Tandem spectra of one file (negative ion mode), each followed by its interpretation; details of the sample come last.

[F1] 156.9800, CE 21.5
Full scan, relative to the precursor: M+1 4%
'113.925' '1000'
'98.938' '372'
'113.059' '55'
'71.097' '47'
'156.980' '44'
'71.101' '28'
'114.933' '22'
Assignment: Likely inorganic or metal-containing ion. Eluted at 276 s.

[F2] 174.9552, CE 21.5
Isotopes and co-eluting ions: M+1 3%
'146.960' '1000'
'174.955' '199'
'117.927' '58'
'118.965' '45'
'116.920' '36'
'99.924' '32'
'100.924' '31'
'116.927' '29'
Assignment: Likely inorganic or metal-containing ion. Eluted at 277 s.

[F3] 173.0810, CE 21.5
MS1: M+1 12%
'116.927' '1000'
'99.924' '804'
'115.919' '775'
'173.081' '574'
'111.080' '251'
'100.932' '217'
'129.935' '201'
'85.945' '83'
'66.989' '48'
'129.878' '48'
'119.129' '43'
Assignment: Likely inorganic or metal-containing ion. Eluted at 274 s.

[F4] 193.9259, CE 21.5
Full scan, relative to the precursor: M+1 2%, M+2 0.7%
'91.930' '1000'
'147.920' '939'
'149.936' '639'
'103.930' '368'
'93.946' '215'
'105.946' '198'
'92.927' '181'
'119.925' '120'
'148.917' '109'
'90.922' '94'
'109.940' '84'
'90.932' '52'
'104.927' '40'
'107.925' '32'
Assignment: Likely inorganic or metal-containing ion. Eluted at 276 s.

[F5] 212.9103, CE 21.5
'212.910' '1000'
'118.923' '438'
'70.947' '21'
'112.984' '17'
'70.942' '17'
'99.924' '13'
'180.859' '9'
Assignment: Likely inorganic or metal-containing ion. Eluted at 277 s.

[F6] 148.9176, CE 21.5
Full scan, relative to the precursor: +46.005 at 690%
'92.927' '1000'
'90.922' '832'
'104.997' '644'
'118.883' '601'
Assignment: Likely inorganic or metal-containing ion. Eluted at 274 s.

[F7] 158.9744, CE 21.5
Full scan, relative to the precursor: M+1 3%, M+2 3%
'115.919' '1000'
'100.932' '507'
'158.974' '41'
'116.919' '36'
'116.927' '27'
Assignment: Likely inorganic or metal-containing ion. Eluted at 275 s.

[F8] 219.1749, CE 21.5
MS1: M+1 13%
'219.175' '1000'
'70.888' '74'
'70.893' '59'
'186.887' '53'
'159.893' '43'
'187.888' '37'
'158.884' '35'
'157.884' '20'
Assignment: Likely inorganic or metal-containing ion. A better scan would help confirm this. Eluted at 275 s.

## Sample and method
Sample origin: Solanum lycopersicum
Instrument: Thermo Q Exactive Plus Orbitrap
Preparation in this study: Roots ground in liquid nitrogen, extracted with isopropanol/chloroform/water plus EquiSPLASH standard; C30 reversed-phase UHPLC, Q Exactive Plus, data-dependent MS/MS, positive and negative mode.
Strain: Moneymaker
Material: roots
Treatment: control (no waterlogging)
Method: C30 reversed phase, negative mode
Extract: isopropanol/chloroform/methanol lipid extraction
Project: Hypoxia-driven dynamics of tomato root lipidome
